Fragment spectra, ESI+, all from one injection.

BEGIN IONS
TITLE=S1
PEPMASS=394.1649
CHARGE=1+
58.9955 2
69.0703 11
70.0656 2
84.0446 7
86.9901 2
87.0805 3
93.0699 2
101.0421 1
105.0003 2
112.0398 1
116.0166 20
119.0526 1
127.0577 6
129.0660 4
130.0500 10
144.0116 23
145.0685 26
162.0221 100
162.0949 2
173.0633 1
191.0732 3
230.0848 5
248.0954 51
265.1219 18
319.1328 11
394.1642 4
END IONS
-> Tentatively CCCC(O)CSCC(NC(=O)CCC(N)C(=O)O)C(=O)NCC(=O)O or a related isomer (C15H27N3O7S, [M+H]+). Estimated probability 0.52. tR 3.0 min.
Peak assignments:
394.1642 precursor
319.1328 C13H23N2O5S+ loss of C2H5NO2
265.1219 C10H21N2O4S+
248.0954 C10H18NO4S+
230.0848 C10H16NO3S+
162.0221 C5H8NO3S+
145.0685 C7H13OS+
144.0116 C5H6NO2S+
130.0500 C5H8NO3+
129.0660 C5H9N2O2+
127.0577 C7H11S+
116.0166 C4H6NOS+
84.0446 C4H6NO+
69.0703 C5H9+
Structure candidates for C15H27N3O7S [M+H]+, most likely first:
NC(CCC(=O)NC(CSCCCCCO)C(=O)NCC(=O)O)C(=O)O (9%)
CC(C)(CCO)SCC(NC(=O)CCC(N)C(=O)O)C(=O)NCC(=O)O (9%)
CCCC(O)CSCC(NC(=O)CCC(N)C(=O)O)C(=O)NCC(=O)O (5%)
not listed (77%)

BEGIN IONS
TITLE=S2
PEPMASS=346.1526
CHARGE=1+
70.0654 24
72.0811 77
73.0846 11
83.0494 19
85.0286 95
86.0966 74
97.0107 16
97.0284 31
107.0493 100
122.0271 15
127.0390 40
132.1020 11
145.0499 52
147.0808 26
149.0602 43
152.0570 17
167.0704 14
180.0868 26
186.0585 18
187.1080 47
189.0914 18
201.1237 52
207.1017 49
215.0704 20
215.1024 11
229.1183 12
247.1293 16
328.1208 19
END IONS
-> By mass alone: 145.0499 C6H9O4+, 132.1020 C6H14NO2+, 127.0390 C6H7O3+, 107.0493 C7H7O+, 97.0284 C5H5O2+, 86.0966 C5H12N+, 85.0286 C4H5O2+, 83.0494 C5H7O+, 72.0811 C4H10N+, 70.0654 C4H8N+. tR 3.2 min.

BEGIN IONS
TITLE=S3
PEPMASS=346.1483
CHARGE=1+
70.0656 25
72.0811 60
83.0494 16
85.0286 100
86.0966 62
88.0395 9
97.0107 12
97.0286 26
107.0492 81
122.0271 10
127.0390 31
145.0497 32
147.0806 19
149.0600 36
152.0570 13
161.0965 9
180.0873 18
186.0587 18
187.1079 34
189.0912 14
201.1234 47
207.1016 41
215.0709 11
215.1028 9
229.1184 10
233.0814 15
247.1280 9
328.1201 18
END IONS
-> Ion formula probably C15H24NO8+. This scan alone may not settle the call. Estimated probability 0.69. tR 3.2 min.
Peak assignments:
233.0814 C13H13O4+
215.0709 C13H11O3+
207.1016 C12H15O3+
189.0912 C12H13O2+
180.0873 C6H14NO5+
161.0965 C11H13O+
149.0600 C9H9O2+
147.0806 C10H11O+
145.0497 C6H9O4+
127.0390 C6H7O3+
107.0492 C7H7O+
97.0286 C5H5O2+
85.0286 C4H5O2+
83.0494 C5H7O+

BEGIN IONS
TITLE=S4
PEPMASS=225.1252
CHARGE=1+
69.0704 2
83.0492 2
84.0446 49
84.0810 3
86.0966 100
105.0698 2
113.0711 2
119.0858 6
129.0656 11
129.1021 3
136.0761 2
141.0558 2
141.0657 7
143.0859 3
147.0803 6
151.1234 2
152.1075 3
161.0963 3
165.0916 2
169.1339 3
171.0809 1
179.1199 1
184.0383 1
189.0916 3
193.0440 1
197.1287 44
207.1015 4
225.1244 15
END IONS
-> By mass alone: 119.0858 C9H11+, 86.0966 C5H12N+, 84.0446 C4H6NO+. tR 3.5 min.

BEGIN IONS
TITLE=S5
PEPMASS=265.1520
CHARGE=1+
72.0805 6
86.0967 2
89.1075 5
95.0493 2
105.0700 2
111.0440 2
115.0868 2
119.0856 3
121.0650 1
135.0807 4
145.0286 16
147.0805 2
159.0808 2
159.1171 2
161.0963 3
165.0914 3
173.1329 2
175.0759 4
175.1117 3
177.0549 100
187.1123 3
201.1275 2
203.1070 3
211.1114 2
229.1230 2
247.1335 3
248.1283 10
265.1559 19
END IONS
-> Tentatively Feruloylputrescine, COc1cc(C=CC(=O)NCCCCN)ccc1O or a related isomer (C14H20N2O3, [M+H]+). Estimated probability 0.68. tR 3.8 min.
Peak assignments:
265.1559 precursor
248.1283 C14H18NO3+ loss of NH3
177.0549 C10H9O3+ loss of C4H12N2
175.0759 C11H11O2+ loss of C3H10N2O
145.0286 C9H5O2+
135.0807 C9H11O+
89.1075 C4H13N2+
72.0805 C4H10N+

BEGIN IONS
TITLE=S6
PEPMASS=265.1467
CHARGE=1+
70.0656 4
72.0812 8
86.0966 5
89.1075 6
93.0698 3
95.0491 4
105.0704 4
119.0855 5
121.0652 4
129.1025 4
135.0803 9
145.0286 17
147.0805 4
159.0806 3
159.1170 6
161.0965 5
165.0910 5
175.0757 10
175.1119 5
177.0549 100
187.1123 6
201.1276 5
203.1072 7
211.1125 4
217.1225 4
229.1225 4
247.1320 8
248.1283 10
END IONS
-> By mass alone: 159.1170 C12H15+, 119.0855 C9H11+, 86.0966 C5H12N+, 72.0812 C4H10N+. tR 3.9 min.

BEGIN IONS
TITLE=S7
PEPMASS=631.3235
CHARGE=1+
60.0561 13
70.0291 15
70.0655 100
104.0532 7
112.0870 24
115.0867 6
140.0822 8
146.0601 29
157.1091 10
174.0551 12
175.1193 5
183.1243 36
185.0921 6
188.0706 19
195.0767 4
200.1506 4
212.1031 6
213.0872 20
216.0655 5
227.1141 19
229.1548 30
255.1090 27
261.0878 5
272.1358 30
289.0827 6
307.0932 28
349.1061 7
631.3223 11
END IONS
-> Ion C26H47N8O8S+, likely [M+H]+ of C26H46N8O8S; structure open. Estimated probability 0.90. tR 3.9 min.
Peak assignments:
631.3223 precursor
349.1061 C13H21N2O7S+
272.1358 C10H18N5O4+
255.1090 C10H15N4O4+
229.1548 C11H21N2O3+
227.1141 C9H15N4O3+
212.1031 C9H14N3O3+
183.1243 C8H15N4O+
175.1193 C6H15N4O2+
157.1091 C6H13N4O+
146.0601 C9H8NO+
140.0822 C6H10N3O+
115.0867 C5H11N2O+
112.0870 C5H10N3+
104.0532 C4H10NS+
70.0655 C4H8N+
70.0291 C3H4NO+
Structure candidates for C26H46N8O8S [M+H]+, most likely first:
CSCCC(NC(=O)C(CC(=O)O)NC(=O)C(N)CCCNC(=N)N)C(=O)N1CCCC1C(=O)NC(CC(C)C)C(=O)O (in silico) (11%)
not listed (89%)

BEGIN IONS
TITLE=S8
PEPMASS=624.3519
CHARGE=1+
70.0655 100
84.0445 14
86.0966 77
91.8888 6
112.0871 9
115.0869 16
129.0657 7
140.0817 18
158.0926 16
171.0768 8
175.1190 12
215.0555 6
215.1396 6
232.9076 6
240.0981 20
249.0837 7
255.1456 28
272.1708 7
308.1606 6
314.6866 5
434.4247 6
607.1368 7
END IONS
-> By mass alone: 171.0768 C7H11N2O3+, 158.0926 C6H12N3O2+, 140.0817 C6H10N3O+, 129.0657 C5H9N2O2+, 115.0869 C5H11N2O+, 112.0871 C5H10N3+, 86.0966 C5H12N+, 84.0445 C4H6NO+, 70.0655 C4H8N+. tR 4.1 min.

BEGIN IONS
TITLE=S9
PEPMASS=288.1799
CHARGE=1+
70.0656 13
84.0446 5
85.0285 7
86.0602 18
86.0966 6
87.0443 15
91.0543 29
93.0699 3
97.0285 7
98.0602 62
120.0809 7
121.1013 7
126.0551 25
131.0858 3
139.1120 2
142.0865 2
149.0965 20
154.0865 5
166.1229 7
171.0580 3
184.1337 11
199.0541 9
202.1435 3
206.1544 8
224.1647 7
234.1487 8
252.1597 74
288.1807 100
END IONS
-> Ion C14H26NO5+, likely [M+H]+ of C14H25NO5; structure open. Estimated probability 0.87. tR 4.3 min.
Peak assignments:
288.1807 precursor
252.1597 C14H22NO3+ loss of 2 H2O
234.1487 C14H20NO2+ loss of 3 H2O
224.1647 C13H22NO2+ loss of CH2O2 + H2O
206.1544 C13H20NO+ loss of CH6O4
202.1435 C10H20NO3+ loss of C4H6O2
184.1337 C10H18NO2+
166.1229 C10H16NO+
154.0865 C8H12NO2+
149.0965 C10H13O+
126.0551 C6H8NO2+
121.1013 C9H13+
120.0809 C8H10N+
98.0602 C5H8NO+
97.0285 C5H5O2+
91.0543 C7H7+
87.0443 C4H7O2+
86.0966 C5H12N+
86.0602 C4H8NO+
85.0285 C4H5O2+
84.0446 C4H6NO+
70.0656 C4H8N+

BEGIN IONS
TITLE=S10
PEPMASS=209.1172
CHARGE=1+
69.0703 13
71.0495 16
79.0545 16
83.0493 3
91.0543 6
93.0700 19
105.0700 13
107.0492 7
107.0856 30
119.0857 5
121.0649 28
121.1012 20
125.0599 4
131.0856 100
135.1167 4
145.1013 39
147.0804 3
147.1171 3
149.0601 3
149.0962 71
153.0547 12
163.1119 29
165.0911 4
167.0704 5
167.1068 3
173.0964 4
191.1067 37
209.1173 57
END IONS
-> Tentatively 12-hydroxyjasmonic acid, O=C(O)CC1CCC(=O)C1CC=CCCO or a related isomer (C12H18O4, [M+H-H2O]+). Estimated probability 0.65. tR 4.4 min.
Peak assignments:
209.1173 precursor
191.1067 C12H15O2+ loss of H2O
173.0964 C12H13O+ loss of 2 H2O
167.0704 C9H11O3+ loss of C3H6
163.1119 C11H15O+ loss of CH2O2
153.0547 C8H9O3+ loss of C4H8
149.0962 C10H13O+ loss of C2H4O2
145.1013 C11H13+ loss of CH2O2 + H2O
131.0856 C10H11+ loss of C2H6O3
125.0599 C7H9O2+ loss of C5H8O
121.1012 C9H13+ loss of C3H4O3
121.0649 C8H9O+ loss of C4H8O2
119.0857 C9H11+ loss of C3H6O3
107.0856 C8H11+
107.0492 C7H7O+
105.0700 C8H9+
93.0700 C7H9+
91.0543 C7H7+
79.0545 C6H7+
71.0495 C4H7O+
69.0703 C5H9+
Structure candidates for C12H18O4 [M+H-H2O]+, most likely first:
12-hydroxyjasmonic acid, O=C(O)CC1CCC(=O)C1CC=CCCO (23%)
4'-hydroxyjasmonic acid, CC(O)C=CCC1C(=O)CCC1CC(=O)O (6%)
not listed (71%)

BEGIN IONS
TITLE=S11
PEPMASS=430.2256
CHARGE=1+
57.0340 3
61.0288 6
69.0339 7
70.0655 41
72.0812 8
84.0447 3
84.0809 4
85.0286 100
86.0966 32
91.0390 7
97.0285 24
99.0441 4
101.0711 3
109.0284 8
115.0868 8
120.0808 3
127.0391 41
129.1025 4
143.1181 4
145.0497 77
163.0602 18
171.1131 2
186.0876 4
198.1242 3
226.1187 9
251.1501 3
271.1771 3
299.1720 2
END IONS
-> By mass alone: 145.0497 C6H9O4+, 127.0391 C6H7O3+, 115.0868 C5H11N2O+, 109.0284 C6H5O2+, 97.0285 C5H5O2+, 91.0390 C3H7O3+, 86.0966 C5H12N+, 85.0286 C4H5O2+, 72.0812 C4H10N+, 70.0655 C4H8N+, 69.0339 C4H5O+, 61.0288 C2H5O2+. tR 4.5 min.

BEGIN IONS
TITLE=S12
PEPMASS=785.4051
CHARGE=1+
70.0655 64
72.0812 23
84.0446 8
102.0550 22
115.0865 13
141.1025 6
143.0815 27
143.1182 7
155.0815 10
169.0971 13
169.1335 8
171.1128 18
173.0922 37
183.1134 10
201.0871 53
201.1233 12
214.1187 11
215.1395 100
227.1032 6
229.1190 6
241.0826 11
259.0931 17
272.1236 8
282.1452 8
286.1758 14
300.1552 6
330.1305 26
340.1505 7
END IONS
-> By mass alone: 173.0922 C7H13N2O3+, 171.1128 C8H15N2O2+, 169.1335 C9H17N2O+, 169.0971 C8H13N2O2+, 155.0815 C7H11N2O2+, 143.1182 C7H15N2O+, 143.0815 C6H11N2O2+, 141.1025 C7H13N2O+, 115.0865 C5H11N2O+, 102.0550 C4H8NO2+, 84.0446 C4H6NO+, 72.0812 C4H10N+, 70.0655 C4H8N+. tR 4.6 min.

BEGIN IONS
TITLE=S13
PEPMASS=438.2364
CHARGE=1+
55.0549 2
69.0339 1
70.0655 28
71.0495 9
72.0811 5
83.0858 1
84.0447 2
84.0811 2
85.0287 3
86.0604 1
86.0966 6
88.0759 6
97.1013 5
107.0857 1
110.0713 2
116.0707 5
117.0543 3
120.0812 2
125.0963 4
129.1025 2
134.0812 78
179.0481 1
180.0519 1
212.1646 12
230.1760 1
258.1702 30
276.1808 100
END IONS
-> Ion formula probably C19H36NO10+. Estimated probability 0.66. tR 4.7 min.
Peak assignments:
276.1808 C13H26NO5+
258.1702 C13H24NO4+
212.1646 C12H22NO2+
134.0812 C5H12NO3+
125.0963 C8H13O+
116.0707 C5H10NO2+
97.1013 C7H13+
88.0759 C4H10NO+
86.0966 C5H12N+
72.0811 C4H10N+
71.0495 C4H7O+
70.0655 C4H8N+

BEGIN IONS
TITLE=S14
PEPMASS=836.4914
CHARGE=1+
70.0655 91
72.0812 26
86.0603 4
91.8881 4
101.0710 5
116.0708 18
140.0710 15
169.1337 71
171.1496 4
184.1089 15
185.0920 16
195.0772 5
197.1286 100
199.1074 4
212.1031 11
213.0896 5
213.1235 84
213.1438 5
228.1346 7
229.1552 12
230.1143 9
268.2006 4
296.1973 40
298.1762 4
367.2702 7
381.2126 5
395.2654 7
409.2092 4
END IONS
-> Ion C39H66N9O11+, likely [M+H]+ of C39H65N9O11; structure open. This scan alone may not settle the call. Estimated probability 0.71. tR 5.2 min.
Peak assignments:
298.1762 C14H24N3O4+
296.1973 C15H26N3O3+
229.1552 C11H21N2O3+
228.1346 C10H18N3O3+
213.1235 C10H17N2O3+
212.1031 C9H14N3O3+
197.1286 C10H17N2O2+
195.0772 C9H11N2O3+
185.0920 C8H13N2O3+
184.1089 C8H14N3O2+
171.1496 C9H19N2O+
169.1337 C9H17N2O+
140.0710 C7H10NO2+
116.0708 C5H10NO2+
101.0710 C4H9N2O+
86.0603 C4H8NO+
72.0812 C4H10N+
70.0655 C4H8N+

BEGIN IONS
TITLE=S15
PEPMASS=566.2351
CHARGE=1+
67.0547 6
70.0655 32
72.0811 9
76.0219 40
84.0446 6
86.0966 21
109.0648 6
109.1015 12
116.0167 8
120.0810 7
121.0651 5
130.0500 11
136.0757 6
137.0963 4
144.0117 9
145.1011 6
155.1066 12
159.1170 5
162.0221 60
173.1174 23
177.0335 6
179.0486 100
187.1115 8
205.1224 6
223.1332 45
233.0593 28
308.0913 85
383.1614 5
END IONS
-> Ion formula probably C23H40N3O11S+. Estimated probability 0.54. tR 5.3 min.
Peak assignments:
383.1614 C21H23N2O5+
223.1332 C13H19O3+
205.1224 C13H17O2+
187.1115 C13H15O+
173.1174 C9H17O3+
162.0221 C5H8NO3S+
159.1170 C12H15+
155.1066 C9H15O2+
145.1011 C11H13+
144.0117 C5H6NO2S+
137.0963 C9H13O+
136.0757 C8H10NO+
130.0500 C5H8NO3+
121.0651 C8H9O+
120.0810 C8H10N+
116.0167 C4H6NOS+
109.1015 C8H13+
109.0648 C7H9O+
86.0966 C5H12N+
84.0446 C4H6NO+
76.0219 C2H6NS+
72.0811 C4H10N+
70.0655 C4H8N+
67.0547 C5H7+

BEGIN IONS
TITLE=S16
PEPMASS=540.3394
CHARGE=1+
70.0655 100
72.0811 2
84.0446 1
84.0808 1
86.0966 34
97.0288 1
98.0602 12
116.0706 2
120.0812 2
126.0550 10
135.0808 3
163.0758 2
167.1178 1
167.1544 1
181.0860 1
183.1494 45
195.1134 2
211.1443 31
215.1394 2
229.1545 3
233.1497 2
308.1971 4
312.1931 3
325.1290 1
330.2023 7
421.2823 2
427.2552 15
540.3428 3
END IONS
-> Tentatively CCC(C)C(N)C(=O)N1CCCC1C(=O)N1CCCC1C(=O)NC(CC(C)C)C(=O)NC(C(=O)O)C(C)O or a related isomer (C26H45N5O7, [M+H]+). Likely class: Polypeptides. Estimated probability 0.52. tR 5.3 min.
Peak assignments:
540.3428 precursor
427.2552 C20H35N4O6+
330.2023 C15H28N3O5+
308.1971 C16H26N3O3+
211.1443 C11H19N2O2+
183.1494 C10H19N2O+
126.0550 C6H8NO2+
98.0602 C5H8NO+
86.0966 C5H12N+
70.0655 C4H8N+
Structure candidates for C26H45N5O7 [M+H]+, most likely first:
CCC(C)C(N)C(=O)N1CCCC1C(=O)N1CCCC1C(=O)NC(CC(C)C)C(=O)NC(C(=O)O)C(C)O (28%)
CCC(C)C(N)C(=O)N1CCCC1C(=O)N1CCCC1C(=O)NC(C(=O)NC(C(=O)O)C(C)O)C(C)CC (in silico) (3%)
CC(C)CC(N)C(=O)N1CCCC1C(=O)N1CCCC1C(=O)NC(CC(C)C)C(=O)NC(C(=O)O)C(C)O (in silico) (3%)
not listed (66%)

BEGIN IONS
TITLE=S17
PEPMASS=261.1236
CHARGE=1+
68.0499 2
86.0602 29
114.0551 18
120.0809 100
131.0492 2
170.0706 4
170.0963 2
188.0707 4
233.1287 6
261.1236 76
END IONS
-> [M+H]+ of C14H16N2O3, probably cyclo(Phe-4-Hyp), O=C1C(Cc2ccccc2)N=C(O)C2CC(O)CN12. Likely class: Carboxylic acids and derivatives. Estimated probability 0.73. tR 5.3 min.
Peak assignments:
261.1236 precursor
233.1287 C13H17N2O2+ loss of CO
120.0809 C8H10N+ phenylalanine immonium
114.0551 C5H8NO2+
86.0602 C4H8NO+
Structure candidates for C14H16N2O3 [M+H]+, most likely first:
cyclo(Phe-4-Hyp), O=C1C(Cc2ccccc2)N=C(O)C2CC(O)CN12 (73%)
cyclo(-L-Phe-D-6-Hyp), O=C1C(Cc2ccccc2)N=C(O)C2(O)CCCN12 (10%)
not listed (17%)

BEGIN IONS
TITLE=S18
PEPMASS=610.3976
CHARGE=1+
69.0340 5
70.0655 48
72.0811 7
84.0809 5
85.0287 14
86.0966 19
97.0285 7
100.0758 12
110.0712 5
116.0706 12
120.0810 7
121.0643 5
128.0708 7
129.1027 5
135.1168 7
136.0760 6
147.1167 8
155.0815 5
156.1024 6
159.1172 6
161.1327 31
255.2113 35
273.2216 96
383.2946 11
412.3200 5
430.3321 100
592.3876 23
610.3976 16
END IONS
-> Ion C33H56NO9+, likely [M+H]+ of C33H55NO9; structure open. Likely class: Steroids and steroid derivatives. Estimated probability 0.88. tR 5.4 min.
Peak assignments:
610.3976 precursor
592.3876 C33H54NO8+ loss of H2O
430.3321 C27H44NO3+
412.3200 C27H42NO2+
383.2946 C26H39O2+
273.2216 C19H29O+
255.2113 C19H27+
161.1327 C12H17+
159.1172 C12H15+
156.1024 C8H14NO2+
147.1167 C11H15+
136.0760 C8H10NO+
135.1168 C10H15+
128.0708 C6H10NO2+
121.0643 C8H9O+
120.0810 C8H10N+
116.0706 C5H10NO2+
100.0758 C5H10NO+
97.0285 C5H5O2+
86.0966 C5H12N+
85.0287 C4H5O2+
84.0809 C5H10N+
72.0811 C4H10N+
70.0655 C4H8N+
69.0340 C4H5O+
Structure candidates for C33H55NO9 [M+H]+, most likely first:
CC1C2C(CC3C4CCC5CC(OC6OC(CO)C(O)C(O)C6O)CCC5(C)C4CCC32C)OC12NCC(CO)CC2O (in silico) (5%)
CC1C2C(CC3C4CCC5CC(O)CCC5(C)C4CCC32C)OC12NCC(CO)CC2OC1OC(CO)C(O)C(O)C1O (in silico) (5%)
not listed (90%)

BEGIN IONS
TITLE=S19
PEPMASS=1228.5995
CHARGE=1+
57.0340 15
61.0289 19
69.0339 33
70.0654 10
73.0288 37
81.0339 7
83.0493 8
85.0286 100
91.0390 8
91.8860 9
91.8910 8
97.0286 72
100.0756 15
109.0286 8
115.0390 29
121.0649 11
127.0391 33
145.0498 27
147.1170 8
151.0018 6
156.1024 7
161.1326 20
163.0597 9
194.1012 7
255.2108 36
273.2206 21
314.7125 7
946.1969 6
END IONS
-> Ion C56H94NO28+, likely [M+NH4]+ of C56H90O28; structure open. Likely class: Steroids and steroid derivatives. Estimated probability 0.80. tR 5.5 min.
Peak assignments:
273.2206 C19H29O+
255.2108 C19H27+
163.0597 C6H11O5+
161.1326 C12H17+
156.1024 C8H14NO2+
147.1170 C11H15+
145.0498 C6H9O4+
127.0391 C6H7O3+
121.0649 C8H9O+
115.0390 C5H7O3+
109.0286 C6H5O2+
97.0286 C5H5O2+
91.0390 C3H7O3+
85.0286 C4H5O2+
83.0493 C5H7O+
81.0339 C5H5O+
73.0288 C3H5O2+
69.0339 C4H5O+
61.0289 C2H5O2+
57.0340 C3H5O+

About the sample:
Source given for the study: 818|Bacteroides thetaiotaomicron
Acquired on: Q Exactive
Sample: time: 72 h; medium: PSB; extract: C18 SPE, methanol-water (1:1); treatment: Tomato extract; method: C18 reverse phase, positive mode, Q Exactive
Study: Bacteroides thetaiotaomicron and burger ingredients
